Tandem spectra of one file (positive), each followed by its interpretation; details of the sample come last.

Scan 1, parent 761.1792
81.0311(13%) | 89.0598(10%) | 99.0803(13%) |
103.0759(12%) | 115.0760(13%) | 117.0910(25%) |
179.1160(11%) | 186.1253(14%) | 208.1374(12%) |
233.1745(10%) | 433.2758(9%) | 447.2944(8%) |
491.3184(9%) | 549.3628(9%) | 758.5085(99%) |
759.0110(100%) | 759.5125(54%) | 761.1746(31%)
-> Small ions: 115.0760 C6H11O2+, 103.0759 C5H11O2+, 89.0598 C4H9O2+. Retention time: 53.9 min.

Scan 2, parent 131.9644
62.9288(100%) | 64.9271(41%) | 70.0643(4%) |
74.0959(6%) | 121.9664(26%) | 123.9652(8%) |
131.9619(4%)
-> Reads as inorganic or metal-containing ion. Retention time: 53.4 min.

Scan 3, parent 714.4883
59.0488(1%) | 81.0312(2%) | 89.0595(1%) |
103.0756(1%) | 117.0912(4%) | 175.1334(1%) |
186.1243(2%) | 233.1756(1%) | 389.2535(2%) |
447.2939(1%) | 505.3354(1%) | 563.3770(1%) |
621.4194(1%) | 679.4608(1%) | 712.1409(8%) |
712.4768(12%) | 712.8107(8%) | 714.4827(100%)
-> Small ions: 89.0595 C4H9O2+, 59.0488 C3H7O+. Retention time: 53.5 min.

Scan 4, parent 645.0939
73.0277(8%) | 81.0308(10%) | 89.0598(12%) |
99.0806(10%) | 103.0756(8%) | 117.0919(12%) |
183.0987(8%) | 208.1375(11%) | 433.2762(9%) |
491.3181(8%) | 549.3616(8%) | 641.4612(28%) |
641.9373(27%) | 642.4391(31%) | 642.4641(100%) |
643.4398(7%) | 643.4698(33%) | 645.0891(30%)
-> Small ions: 117.0919 C6H13O2+, 89.0598 C4H9O2+, 73.0277 C3H5O2+. Retention time: 54.0 min.

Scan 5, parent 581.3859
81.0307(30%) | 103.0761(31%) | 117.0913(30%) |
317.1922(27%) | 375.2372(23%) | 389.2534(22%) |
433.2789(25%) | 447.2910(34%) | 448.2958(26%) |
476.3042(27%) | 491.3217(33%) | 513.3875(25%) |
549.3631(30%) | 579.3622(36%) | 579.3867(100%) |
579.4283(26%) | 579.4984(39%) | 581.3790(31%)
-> Small ions: 103.0761 C5H11O2+. Retention time: 54.0 min.

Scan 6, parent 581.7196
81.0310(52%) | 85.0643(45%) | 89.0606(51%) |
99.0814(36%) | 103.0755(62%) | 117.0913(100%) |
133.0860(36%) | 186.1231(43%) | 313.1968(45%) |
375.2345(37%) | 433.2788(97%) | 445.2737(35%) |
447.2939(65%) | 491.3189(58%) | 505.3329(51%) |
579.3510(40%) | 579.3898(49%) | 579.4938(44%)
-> Small ions: 99.0814 C6H11O+, 89.0606 C4H9O2+. Possible markers: 89.0606 (polyethylene glycol unit). Retention time: 54.3 min.

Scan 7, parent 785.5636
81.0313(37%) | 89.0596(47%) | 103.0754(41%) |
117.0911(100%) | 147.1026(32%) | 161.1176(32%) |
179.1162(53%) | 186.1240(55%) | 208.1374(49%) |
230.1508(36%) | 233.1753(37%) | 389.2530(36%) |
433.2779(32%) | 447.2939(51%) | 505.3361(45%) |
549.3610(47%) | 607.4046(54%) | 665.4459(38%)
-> Small ions: 89.0596 C4H9O2+. Possible markers: 89.0596 (polyethylene glycol unit). Retention time: 53.8 min.

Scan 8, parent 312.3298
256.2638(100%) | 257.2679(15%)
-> [M+H]+ of C20H41NO; a weak lead is N-ethyloctadecanamide, CCCCCCCCCCCCCCCCCC(=O)NCC or something close to it. Retention time: 53.8 min.
Peak assignments: 256.2638: C16H34NO+ (C4H8 lost)

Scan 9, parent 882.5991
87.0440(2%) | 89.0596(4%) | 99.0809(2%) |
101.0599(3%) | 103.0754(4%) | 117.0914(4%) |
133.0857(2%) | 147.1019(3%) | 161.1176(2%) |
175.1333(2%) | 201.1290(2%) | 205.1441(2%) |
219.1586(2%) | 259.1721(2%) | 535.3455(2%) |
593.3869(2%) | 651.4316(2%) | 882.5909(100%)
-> Small ions: 89.0596 C4H9O2+, 87.0440 C4H7O2+. Possible markers: 89.0596 (polyethylene glycol unit). Retention time: 53.5 min.

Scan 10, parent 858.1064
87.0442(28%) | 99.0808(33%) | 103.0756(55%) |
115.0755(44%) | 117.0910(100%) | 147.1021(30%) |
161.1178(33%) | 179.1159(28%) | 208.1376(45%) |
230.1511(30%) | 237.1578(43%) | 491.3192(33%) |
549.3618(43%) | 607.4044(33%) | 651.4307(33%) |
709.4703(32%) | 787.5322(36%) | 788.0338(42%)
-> Small ions: 147.1021 C7H15O3+, 87.0442 C4H7O2+. Retention time: 53.5 min.

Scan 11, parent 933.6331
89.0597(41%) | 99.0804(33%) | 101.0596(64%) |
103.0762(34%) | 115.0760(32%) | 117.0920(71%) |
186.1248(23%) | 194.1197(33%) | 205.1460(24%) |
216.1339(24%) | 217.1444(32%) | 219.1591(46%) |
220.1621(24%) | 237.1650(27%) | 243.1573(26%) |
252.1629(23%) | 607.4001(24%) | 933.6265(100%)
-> Small ions: 117.0920 C6H13O2+, 115.0760 C6H11O2+, 103.0762 C5H11O2+, 89.0597 C4H9O2+. Possible markers: 89.0597 (polyethylene glycol unit). Retention time: 53.6 min.

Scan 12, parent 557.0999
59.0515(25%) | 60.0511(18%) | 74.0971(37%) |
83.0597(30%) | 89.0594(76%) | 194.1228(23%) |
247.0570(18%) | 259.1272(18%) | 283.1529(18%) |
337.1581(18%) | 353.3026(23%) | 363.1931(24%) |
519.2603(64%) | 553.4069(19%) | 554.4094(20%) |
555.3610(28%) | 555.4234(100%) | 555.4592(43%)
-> Small ions: 89.0594 C4H9O2+, 74.0971 C4H12N+. Possible markers: 89.0594 (polyethylene glycol unit). Retention time: 54.5 min.

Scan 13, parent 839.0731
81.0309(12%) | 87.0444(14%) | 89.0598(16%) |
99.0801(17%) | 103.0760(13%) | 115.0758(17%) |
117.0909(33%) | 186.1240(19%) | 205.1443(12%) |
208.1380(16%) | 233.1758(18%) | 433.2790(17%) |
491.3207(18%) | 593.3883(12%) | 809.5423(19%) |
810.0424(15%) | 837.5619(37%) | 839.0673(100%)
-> Small ions: 103.0760 C5H11O2+, 89.0598 C4H9O2+, 87.0444 C4H7O2+. Possible markers: 89.0598 (polyethylene glycol unit). Retention time: 54.0 min.

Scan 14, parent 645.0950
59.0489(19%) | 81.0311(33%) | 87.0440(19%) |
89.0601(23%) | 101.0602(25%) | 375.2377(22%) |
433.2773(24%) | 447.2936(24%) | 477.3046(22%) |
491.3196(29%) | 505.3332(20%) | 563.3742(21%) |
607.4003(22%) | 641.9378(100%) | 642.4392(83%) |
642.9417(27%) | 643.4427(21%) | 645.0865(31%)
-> Small ions: 89.0601 C4H9O2+, 87.0440 C4H7O2+, 59.0489 C3H7O+. Possible markers: 89.0601 (polyethylene glycol unit). Retention time: 53.4 min.

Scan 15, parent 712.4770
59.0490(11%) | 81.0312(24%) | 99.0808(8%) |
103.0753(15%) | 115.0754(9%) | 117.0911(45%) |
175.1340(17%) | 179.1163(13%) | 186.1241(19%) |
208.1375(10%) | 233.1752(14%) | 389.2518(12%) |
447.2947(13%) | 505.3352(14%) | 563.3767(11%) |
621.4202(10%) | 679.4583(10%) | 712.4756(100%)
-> Small ions: 59.0490 C3H7O+. Retention time: 53.4 min.

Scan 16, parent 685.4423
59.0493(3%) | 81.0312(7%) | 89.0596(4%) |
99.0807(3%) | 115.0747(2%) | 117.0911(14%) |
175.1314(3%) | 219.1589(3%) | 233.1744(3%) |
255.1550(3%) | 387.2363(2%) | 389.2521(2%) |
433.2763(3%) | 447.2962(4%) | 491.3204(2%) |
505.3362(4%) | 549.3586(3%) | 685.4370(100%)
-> Small ions: 89.0596 C4H9O2+, 59.0493 C3H7O+. Possible markers: 89.0596 (polyethylene glycol unit). Retention time: 54.4 min.

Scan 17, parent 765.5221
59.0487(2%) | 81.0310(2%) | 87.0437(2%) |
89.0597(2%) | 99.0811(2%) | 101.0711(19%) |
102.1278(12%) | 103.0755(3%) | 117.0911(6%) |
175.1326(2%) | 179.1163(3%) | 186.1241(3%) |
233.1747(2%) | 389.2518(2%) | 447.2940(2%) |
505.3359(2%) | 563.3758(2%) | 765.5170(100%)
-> Small ions: 102.1278 C6H16N+, 101.0711 C4H9N2O+, 99.0811 C6H11O+, 89.0597 C4H9O2+, 87.0437 C4H7O2+, 59.0487 C3H7O+. Retention time: 54.5 min.

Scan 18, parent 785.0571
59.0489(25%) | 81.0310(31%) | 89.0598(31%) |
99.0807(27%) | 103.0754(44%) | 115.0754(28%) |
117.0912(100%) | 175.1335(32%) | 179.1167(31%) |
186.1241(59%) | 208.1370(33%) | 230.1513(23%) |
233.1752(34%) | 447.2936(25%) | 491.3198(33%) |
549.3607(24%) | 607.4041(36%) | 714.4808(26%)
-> Small ions: 89.0598 C4H9O2+, 59.0489 C3H7O+. Possible markers: 89.0598 (polyethylene glycol unit). Retention time: 53.4 min.

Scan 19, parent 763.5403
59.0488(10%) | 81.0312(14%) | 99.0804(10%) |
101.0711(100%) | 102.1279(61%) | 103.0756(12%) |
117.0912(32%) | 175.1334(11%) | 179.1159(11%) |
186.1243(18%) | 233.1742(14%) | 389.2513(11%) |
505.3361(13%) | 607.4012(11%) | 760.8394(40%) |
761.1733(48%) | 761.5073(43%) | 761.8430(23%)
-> Small ions: 102.1279 C6H16N+, 101.0711 C4H9N2O+, 59.0488 C3H7O+. Retention time: 54.5 min.

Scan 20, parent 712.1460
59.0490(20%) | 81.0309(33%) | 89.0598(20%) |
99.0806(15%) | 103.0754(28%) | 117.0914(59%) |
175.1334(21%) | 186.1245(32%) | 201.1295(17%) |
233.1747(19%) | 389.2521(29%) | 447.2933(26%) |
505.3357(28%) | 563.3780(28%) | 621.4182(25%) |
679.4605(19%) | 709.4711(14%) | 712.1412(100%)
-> Small ions: 89.0598 C4H9O2+, 59.0490 C3H7O+. Possible markers: 89.0598 (polyethylene glycol unit). Retention time: 53.9 min.

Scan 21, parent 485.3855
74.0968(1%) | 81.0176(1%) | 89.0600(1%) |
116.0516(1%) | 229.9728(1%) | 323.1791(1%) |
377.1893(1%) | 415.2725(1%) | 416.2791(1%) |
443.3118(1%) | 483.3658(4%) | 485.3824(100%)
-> Small ions: 89.0600 C4H9O2+, 74.0968 C4H12N+. Possible markers: 89.0600 (polyethylene glycol unit). Retention time: 54.3 min.

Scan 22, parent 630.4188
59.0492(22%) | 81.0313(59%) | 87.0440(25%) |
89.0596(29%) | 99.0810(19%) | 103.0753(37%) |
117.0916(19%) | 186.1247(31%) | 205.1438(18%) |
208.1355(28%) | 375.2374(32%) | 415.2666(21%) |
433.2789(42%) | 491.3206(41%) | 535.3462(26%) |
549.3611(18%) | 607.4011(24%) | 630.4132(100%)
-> Small ions: 117.0916 C6H13O2+, 99.0810 C6H11O+, 89.0596 C4H9O2+, 87.0440 C4H7O2+, 59.0492 C3H7O+. Possible markers: 89.0596 (polyethylene glycol unit). Retention time: 54.4 min.

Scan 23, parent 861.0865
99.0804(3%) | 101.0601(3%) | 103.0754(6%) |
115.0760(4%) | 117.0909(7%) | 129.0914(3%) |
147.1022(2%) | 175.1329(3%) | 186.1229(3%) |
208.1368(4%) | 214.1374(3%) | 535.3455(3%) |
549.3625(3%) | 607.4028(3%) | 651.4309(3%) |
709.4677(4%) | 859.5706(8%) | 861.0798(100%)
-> Small ions: 147.1022 C7H15O3+, 115.0760 C6H11O2+. Retention time: 53.6 min.

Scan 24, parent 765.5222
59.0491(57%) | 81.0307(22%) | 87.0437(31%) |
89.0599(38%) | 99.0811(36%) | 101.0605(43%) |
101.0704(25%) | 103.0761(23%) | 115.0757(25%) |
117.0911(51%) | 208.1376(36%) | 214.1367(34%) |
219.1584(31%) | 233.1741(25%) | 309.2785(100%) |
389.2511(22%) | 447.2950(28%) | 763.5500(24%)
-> Small ions: 103.0761 C5H11O2+, 101.0704 C4H9N2O+, 101.0605 C5H9O2+, 99.0811 C6H11O+, 89.0599 C4H9O2+, 87.0437 C4H7O2+, 59.0491 C3H7O+. Possible markers: 89.0599 (polyethylene glycol unit). Retention time: 53.5 min.

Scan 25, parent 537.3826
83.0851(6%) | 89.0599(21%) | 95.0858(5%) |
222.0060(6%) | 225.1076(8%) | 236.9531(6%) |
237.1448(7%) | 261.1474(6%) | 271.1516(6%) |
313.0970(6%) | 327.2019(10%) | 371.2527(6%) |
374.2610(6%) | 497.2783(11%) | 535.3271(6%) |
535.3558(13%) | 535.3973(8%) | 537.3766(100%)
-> Small ions: 95.0858 C7H11+, 89.0599 C4H9O2+, 83.0851 C6H11+. Possible markers: 89.0599 (polyethylene glycol unit). Retention time: 53.7 min.

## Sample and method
Species: Nocardia
Mass spectrometer: maXis
Study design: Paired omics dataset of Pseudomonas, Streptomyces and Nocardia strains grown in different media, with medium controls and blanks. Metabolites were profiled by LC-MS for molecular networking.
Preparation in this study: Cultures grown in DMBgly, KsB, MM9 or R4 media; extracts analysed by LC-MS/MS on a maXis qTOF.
Strain: IFM0406
Medium: MM9
Data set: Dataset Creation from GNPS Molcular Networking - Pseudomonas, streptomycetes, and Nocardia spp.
